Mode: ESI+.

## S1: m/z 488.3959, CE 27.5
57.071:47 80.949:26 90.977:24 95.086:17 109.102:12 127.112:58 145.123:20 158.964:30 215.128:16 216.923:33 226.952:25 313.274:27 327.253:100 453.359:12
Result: Tentative composition C27H54NO6+. Retention time: 12.1 min.
Annotated peaks: 453.359 C27H49O5+ loss of H2O + NH3; 327.253 C19H35O4+ loss of C8H19NO2; 313.274 C19H37O3+ loss of C8H17NO3; 215.128 C11H19O4+; 145.123 C8H17O2+; 127.112 C8H15O+; 109.102 C8H13+; 95.086 C7H11+; 57.071 C4H9+

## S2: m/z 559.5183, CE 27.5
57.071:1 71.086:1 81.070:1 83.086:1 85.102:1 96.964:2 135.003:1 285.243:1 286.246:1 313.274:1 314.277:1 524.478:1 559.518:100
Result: Likely inorganic or metal-containing ion. A better scan would help confirm this. Estimated probability 0.78. Retention time: 12.0 min.

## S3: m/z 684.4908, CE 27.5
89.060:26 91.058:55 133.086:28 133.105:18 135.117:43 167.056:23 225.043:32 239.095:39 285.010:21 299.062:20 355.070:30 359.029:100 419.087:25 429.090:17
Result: Likely siloxane background ion. A better scan would help confirm this. Estimated probability 0.93. The spectrum may be mixed. Retention time: 12.0 min.

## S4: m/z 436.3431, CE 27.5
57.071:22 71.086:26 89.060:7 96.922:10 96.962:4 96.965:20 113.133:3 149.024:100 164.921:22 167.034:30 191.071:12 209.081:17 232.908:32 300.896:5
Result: Tentatively Diisononyl phthalate, CC(C)CCCCCCOC(=O)c1ccccc1C(=O)OCCCCCCC(C)C or a related isomer (C26H42O4, [M+NH4]+). Class: Benzene and substituted derivatives. Estimated probability 0.68. Retention time: 12.1 min.
Annotated peaks: 191.071 C11H11O3+; 167.034 C8H7O4+; 149.024 C8H5O3+; 71.086 C5H11+; 57.071 C4H9+
Ranked candidates for C26H42O4 [M+NH4]+: Diisononyl phthalate, CC(C)CCCCCCOC(=O)c1ccccc1C(=O)OCCCCCCC(C)C, p=0.27; 3-O-pentadecyl 1-O-propyl benzene-1,3-dicarboxylate, CCCCCCCCCCCCCCCOC(=O)c1cccc(C(=O)OCCC)c1, p=0.03; Dinonyl phthalate, CCCCCCCCCOC(=O)c1ccccc1C(=O)OCCCCCCCCC, p=0.03; Octyl decyl phthalate, CCCCCCCCCCOC(=O)c1ccccc1C(=O)OCCCCCCCC, p=0.03; none of these, p=0.64

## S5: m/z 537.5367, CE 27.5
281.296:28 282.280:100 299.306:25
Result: [M+H]+ of C34H68N2O2; probably N-[2-(hexadecanoylamino)ethyl]hexadecanamide, CCCCCCCCCCCCCCCC(=O)NCCNC(=O)CCCCCCCCCCCCCCC or a near isomer. Class: Fatty Acyls. Estimated probability 0.73. Retention time: 12.0 min.
Annotated peaks: 299.306 C18H39N2O+; 282.280 C18H36NO+; 281.296 C18H37N2+
Ranked candidates for C34H68N2O2 [M+H]+: N-[2-(hexadecanoylamino)ethyl]hexadecanamide, CCCCCCCCCCCCCCCC(=O)NCCNC(=O)CCCCCCCCCCCCCCC, p=0.73; 2-hexyl-N-[2-(2-hexyldecanoylamino)ethyl]decanamide, CCCCCCCCC(CCCCCC)C(=O)NCCNC(=O)C(CCCCCC)CCCCCCCC, p=0.04; none of these, p=0.23

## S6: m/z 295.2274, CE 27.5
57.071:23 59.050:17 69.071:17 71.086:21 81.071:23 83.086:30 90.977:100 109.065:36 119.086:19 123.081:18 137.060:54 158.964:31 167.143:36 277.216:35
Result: Ion formula C18H31O3+; adduct and structure open. Estimated probability 0.99. Retention time: 12.2 min.
Annotated peaks: 167.143 C11H19O+ loss of C7H12O2; 137.060 C8H9O2+ loss of C10H22O; 123.081 C8H11O+ loss of C10H20O2; 119.086 C9H11+ loss of C9H20O3; 109.065 C7H9O+ loss of C11H22O2; 83.086 C6H11+; 81.071 C6H9+; 71.086 C5H11+; 69.071 C5H9+; 59.050 C3H7O+; 57.071 C4H9+

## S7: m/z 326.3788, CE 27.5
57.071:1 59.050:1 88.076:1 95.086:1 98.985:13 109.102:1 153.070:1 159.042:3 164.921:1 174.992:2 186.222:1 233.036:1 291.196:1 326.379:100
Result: Tentative composition C22H48N+. Retention time: 12.2 min.

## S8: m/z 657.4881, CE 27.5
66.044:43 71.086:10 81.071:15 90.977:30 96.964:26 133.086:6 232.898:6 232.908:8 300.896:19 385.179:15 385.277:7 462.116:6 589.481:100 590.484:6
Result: Tentative composition C37H70O7P+. A better scan would help confirm this. Much of the strong signal is not assigned to this ion. Retention time: 12.2 min.

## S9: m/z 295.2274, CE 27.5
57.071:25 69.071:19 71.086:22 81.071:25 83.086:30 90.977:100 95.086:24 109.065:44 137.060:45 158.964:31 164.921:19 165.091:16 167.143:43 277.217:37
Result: Ion formula C18H31O3+; adduct and structure open. Estimated probability 0.99. Retention time: 12.0 min.
Annotated peaks: 277.217 C18H29O2+ loss of H2O; 167.143 C11H19O+ loss of C7H12O2; 165.091 C10H13O2+ loss of C8H18O; 137.060 C8H9O2+ loss of C10H22O; 109.065 C7H9O+ loss of C11H22O2; 95.086 C7H11+; 83.086 C6H11+; 81.071 C6H9+; 71.086 C5H11+; 69.071 C5H9+; 57.071 C4H9+

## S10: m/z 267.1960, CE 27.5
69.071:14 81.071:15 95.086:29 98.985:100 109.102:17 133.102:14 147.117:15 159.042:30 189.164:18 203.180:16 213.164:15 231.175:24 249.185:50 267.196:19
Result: Ion formula C16H27O3+; adduct and structure open. Estimated probability 0.96. Retention time: 12.0 min.
Annotated peaks: 267.196 C16H27O3+ (precursor); 249.185 C16H25O2+ loss of H2O; 231.175 C16H23O+ loss of 2 H2O; 213.164 C16H21+ loss of 3 H2O; 203.180 C15H23+ loss of CH2O2 + H2O; 189.164 C14H21+ loss of C2H6O3; 147.117 C11H15+ loss of C5H12O3; 133.102 C10H13+ loss of C6H14O3; 109.102 C8H13+ loss of C8H14O3; 95.086 C7H11+ loss of C9H16O3; 81.071 C6H9+ loss of C10H18O3; 69.071 C5H9+ loss of C11H18O3

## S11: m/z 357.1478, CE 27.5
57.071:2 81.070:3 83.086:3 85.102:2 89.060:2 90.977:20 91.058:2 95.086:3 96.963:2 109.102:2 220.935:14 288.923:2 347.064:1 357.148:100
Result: Low-mass fragments fit 109.102 C8H13+, 95.086 C7H11+, 89.060 C4H9O2+, 85.102 C6H13+, 83.086 C6H11+, 81.070 C6H9+, 57.071 C4H9+. Retention time: 11.9 min.

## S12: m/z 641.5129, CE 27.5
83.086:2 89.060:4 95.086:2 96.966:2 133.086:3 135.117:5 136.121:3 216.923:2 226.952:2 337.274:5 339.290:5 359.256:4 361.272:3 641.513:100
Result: Likely formula C39H70O5 ([M+Na]+, ion C39H70NaO5+). Class: Glycerolipids. Estimated probability 0.97. Retention time: 12.1 min.
Annotated peaks: 641.513 C39H70NaO5+ (precursor); 359.256 C21H36NaO3+; 339.290 C21H39O3+; 337.274 C19H38NaO3+; 95.086 C7H11+; 83.086 C6H11+

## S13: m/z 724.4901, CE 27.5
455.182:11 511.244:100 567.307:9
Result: Likely formula C38H72NO8P ([M+Na]+, ion C38H72NNaO8P+). A better scan would help confirm this. Estimated probability 0.79. Retention time: 12.1 min.
Annotated peaks: 567.307 C28H49NaO8P+ loss of C10H23N; 511.244 C24H41NaO8P+; 455.182 C20H33NaO8P+

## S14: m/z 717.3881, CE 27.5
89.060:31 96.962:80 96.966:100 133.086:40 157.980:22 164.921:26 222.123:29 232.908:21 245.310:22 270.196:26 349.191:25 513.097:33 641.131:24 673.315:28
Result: Low-mass fragments fit 133.086 C6H13O3+, 89.060 C4H9O2+. Retention time: 12.0 min.

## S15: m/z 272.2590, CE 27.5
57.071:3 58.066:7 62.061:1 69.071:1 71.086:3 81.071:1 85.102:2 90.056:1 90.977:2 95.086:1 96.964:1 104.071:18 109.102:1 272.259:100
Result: Tentatively 2-(Dodecyldimethylammonio)acetate, CCCCCCCCCCCC[N+](C)(C)CC(=O)[O-] or a related isomer (C16H33NO2, [M+H]+). Class: Carboxylic acids and derivatives. Estimated probability 0.69. Retention time: 12.0 min.
Annotated peaks: 272.259 C16H34NO2+ (precursor); 109.102 C8H13+ loss of C8H21NO2; 104.071 C4H10NO2+ loss of C12H24; 95.086 C7H11+ loss of C9H23NO2; 90.056 C3H8NO2+ loss of C13H26; 85.102 C6H13+ loss of C10H21NO2; 81.071 C6H9+ loss of C10H25NO2; 71.086 C5H11+; 69.071 C5H9+; 62.061 C2H8NO+; 58.066 C3H8N+; 57.071 C4H9+
Ranked candidates for C16H33NO2 [M+H]+: 2-(Dodecyldimethylammonio)acetate, CCCCCCCCCCCC[N+](C)(C)CC(=O)[O-], p=0.69; none of these, p=0.31

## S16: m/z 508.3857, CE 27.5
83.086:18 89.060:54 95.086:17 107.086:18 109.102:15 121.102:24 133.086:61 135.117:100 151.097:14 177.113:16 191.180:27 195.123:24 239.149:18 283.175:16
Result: Likely formula C26H50O8 ([M+NH4]+, ion C26H54NO8+). Estimated probability 0.78. Retention time: 12.0 min.
Annotated peaks: 239.149 C10H23O6+; 195.123 C8H19O5+; 191.180 C14H23+; 177.113 C8H17O4+; 151.097 C6H15O4+; 133.086 C6H13O3+; 109.102 C8H13+; 107.086 C8H11+; 95.086 C7H11+; 89.060 C4H9O2+; 83.086 C6H11+

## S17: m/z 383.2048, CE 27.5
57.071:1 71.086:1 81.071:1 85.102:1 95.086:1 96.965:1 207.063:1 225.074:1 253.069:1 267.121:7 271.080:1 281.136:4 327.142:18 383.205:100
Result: [M+Na]+ of C18H32O7, probably Tributyl citrate, CCCCOC(=O)CC(O)(CC(=O)OCCCC)C(=O)OCCCC. Class: Carboxylic acids and derivatives. Estimated probability 0.89. Retention time: 12.1 min.
Annotated peaks: 383.205 C18H32NaO7+ (precursor); 327.142 C14H24NaO7+ loss of C4H8; 281.136 C13H22NaO5+ loss of C5H10O2; 207.063 C9H12NaO4+ loss of C9H20O3; 95.086 C7H11+; 85.102 C6H13+; 81.071 C6H9+; 71.086 C5H11+; 57.071 C4H9+
Ranked candidates for C18H32O7 [M+Na]+: Tributyl citrate, CCCCOC(=O)CC(O)(CC(=O)OCCCC)C(=O)OCCCC, p=0.89; tris(2-methylpropyl) 2-hydroxypropane-1,2,3-tricarboxylate, CC(C)COC(=O)CC(O)(CC(=O)OCC(C)C)C(=O)OCC(C)C, p=0.06; none of these, p=0.05

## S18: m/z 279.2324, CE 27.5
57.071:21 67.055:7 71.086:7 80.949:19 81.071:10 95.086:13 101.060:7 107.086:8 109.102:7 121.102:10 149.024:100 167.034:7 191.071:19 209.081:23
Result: Ion formula C18H31O2+; adduct and structure open. This ion alone may not settle the call. Much of the strong signal is not assigned to this ion. The spectrum may be mixed. Retention time: 12.1 min.

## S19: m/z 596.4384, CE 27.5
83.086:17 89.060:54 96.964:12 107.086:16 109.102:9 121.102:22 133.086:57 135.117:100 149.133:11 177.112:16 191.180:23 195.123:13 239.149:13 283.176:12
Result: Tentative composition C30H62NO10+. Estimated probability 0.52. Retention time: 12.1 min.
Annotated peaks: 283.176 C12H27O7+; 239.149 C10H23O6+; 195.123 C8H19O5+; 191.180 C14H23+; 177.112 C8H17O4+; 133.086 C6H13O3+; 109.102 C8H13+; 107.086 C8H11+; 89.060 C4H9O2+; 83.086 C6H11+

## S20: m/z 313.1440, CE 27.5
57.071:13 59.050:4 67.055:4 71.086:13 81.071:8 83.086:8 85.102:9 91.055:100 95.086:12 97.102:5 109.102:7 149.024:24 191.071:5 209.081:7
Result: [M+H]+ of C19H20O4; probably Benzyl butyl phthalate, CCCCOC(=O)c1ccccc1C(=O)OCc1ccccc1 or a near isomer. Class: Benzene and substituted derivatives. Estimated probability 0.87. The spectrum may be mixed. Retention time: 12.0 min.
Annotated peaks: 209.081 C11H13O4+ loss of C8H8; 191.071 C11H11O3+ loss of C8H10O; 149.024 C8H5O3+ loss of C11H16O; 109.102 C8H13+; 97.102 C7H13+; 95.086 C7H11+; 91.055 C7H7+; 85.102 C6H13+; 83.086 C6H11+; 81.071 C6H9+; 71.086 C5H11+; 67.055 C5H7+; 57.071 C4H9+
Ranked candidates for C19H20O4 [M+H]+: Benzyl butyl phthalate, CCCCOC(=O)c1ccccc1C(=O)OCc1ccccc1, p=0.87; none of these, p=0.13

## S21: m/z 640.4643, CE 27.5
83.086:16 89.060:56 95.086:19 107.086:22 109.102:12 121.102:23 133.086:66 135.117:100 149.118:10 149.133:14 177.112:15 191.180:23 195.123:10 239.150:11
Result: Tentative composition C32H66NO11+. The call may need more than this one scan. Estimated probability 0.79. Retention time: 12.1 min.
Annotated peaks: 239.150 C10H23O6+; 195.123 C8H19O5+; 191.180 C14H23+; 177.112 C8H17O4+; 133.086 C6H13O3+; 109.102 C8H13+; 107.086 C8H11+; 95.086 C7H11+; 89.060 C4H9O2+; 83.086 C6H11+

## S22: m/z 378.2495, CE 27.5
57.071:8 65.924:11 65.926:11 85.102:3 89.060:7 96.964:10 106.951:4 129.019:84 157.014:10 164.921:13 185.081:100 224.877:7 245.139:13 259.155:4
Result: [M+NH4]+ of C18H32O7, probably Tributyl citrate, CCCCOC(=O)CC(O)(CC(=O)OCCCC)C(=O)OCCCC. Class: Carboxylic acids and derivatives. Estimated probability 0.72. Retention time: 11.9 min.
Annotated peaks: 259.155 C13H23O5+ loss of C5H13NO2; 245.139 C12H21O5+ loss of C6H15NO2; 185.081 C9H13O4+ loss of C9H23NO3; 157.014 C6H5O5+; 129.019 C5H5O4+; 89.060 C4H9O2+; 57.071 C4H9+
Ranked candidates for C18H32O7 [M+NH4]+: Tributyl citrate, CCCCOC(=O)CC(O)(CC(=O)OCCCC)C(=O)OCCCC, p=0.72; tris(2-methylpropyl) 2-hydroxypropane-1,2,3-tricarboxylate, CC(C)COC(=O)CC(O)(CC(=O)OCC(C)C)C(=O)OCC(C)C, p=0.05; dibutyl 2-(1-butylperoxyethenyl)-2-hydroxybutanedioate, C=C(OOCCCC)C(O)(CC(=O)OCCCC)C(=O)OCCCC, p=0.03; none of these, p=0.20

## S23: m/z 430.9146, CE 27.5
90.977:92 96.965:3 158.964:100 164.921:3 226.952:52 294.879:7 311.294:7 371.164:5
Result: Probably not a sample metabolite as such: salt cluster ion, C6H6O12Na7+. Estimated probability 0.84. Retention time: 12.1 min.

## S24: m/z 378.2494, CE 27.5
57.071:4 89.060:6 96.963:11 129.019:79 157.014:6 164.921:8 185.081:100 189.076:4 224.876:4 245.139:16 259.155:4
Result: [M+NH4]+ of C18H32O7, probably Tributyl citrate, CCCCOC(=O)CC(O)(CC(=O)OCCCC)C(=O)OCCCC. Class: Carboxylic acids and derivatives. Estimated probability 0.72. Retention time: 12.1 min.
Annotated peaks: 189.076 C8H13O5+ loss of C10H23NO2; 185.081 C9H13O4+ loss of C9H23NO3; 157.014 C6H5O5+; 129.019 C5H5O4+; 89.060 C4H9O2+; 57.071 C4H9+
Ranked candidates for C18H32O7 [M+NH4]+: Tributyl citrate, CCCCOC(=O)CC(O)(CC(=O)OCCCC)C(=O)OCCCC, p=0.72; tris(2-methylpropyl) 2-hydroxypropane-1,2,3-tricarboxylate, CC(C)COC(=O)CC(O)(CC(=O)OCC(C)C)C(=O)OCC(C)C, p=0.05; dibutyl 2-(1-butylperoxyethenyl)-2-hydroxybutanedioate, C=C(OOCCCC)C(O)(CC(=O)OCCCC)C(=O)OCCCC, p=0.03; none of these, p=0.20

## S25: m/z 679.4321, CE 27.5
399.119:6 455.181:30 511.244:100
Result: Formula candidates: C52H55+, score 0.10. Retention time: 11.9 min.

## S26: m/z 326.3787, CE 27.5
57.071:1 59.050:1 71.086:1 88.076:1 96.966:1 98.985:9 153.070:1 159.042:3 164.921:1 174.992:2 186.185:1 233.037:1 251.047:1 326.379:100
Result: Tentative composition C22H48N+. Retention time: 12.0 min.

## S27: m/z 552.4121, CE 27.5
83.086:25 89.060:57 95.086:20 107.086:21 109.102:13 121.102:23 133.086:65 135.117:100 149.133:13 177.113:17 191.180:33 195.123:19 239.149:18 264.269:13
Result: Tentative composition C28H58NO9+. Estimated probability 0.64. Retention time: 12.0 min.
Annotated peaks: 264.269 C18H34N+; 239.149 C10H23O6+; 195.123 C8H19O5+; 191.180 C14H23+; 177.113 C8H17O4+; 133.086 C6H13O3+; 109.102 C8H13+; 107.086 C8H11+; 95.086 C7H11+; 89.060 C4H9O2+; 83.086 C6H11+

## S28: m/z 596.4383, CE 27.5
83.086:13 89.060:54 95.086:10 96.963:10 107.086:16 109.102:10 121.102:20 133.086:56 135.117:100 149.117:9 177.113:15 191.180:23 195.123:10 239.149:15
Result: Tentative composition C30H62NO10+. Estimated probability 0.52. Retention time: 11.9 min.
Annotated peaks: 239.149 C10H23O6+; 195.123 C8H19O5+; 191.180 C14H23+; 177.113 C8H17O4+; 133.086 C6H13O3+; 109.102 C8H13+; 107.086 C8H11+; 95.086 C7H11+; 89.060 C4H9O2+; 83.086 C6H11+

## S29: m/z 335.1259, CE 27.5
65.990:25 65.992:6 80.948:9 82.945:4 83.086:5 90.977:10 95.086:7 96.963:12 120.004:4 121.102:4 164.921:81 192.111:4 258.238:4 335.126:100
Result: Ion formula C19H20NaO4+; adduct and structure open. This ion alone may not settle the call. Much of the strong signal is not assigned to this ion. Retention time: 12.0 min.

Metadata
Organism or sample type: Homo sapiens
MS platform: Thermo Q Exactive Orbitrap
Material: adipose tissue
Clinical group: healthy
Extract: hexane phase (neutral lipids)
Sample: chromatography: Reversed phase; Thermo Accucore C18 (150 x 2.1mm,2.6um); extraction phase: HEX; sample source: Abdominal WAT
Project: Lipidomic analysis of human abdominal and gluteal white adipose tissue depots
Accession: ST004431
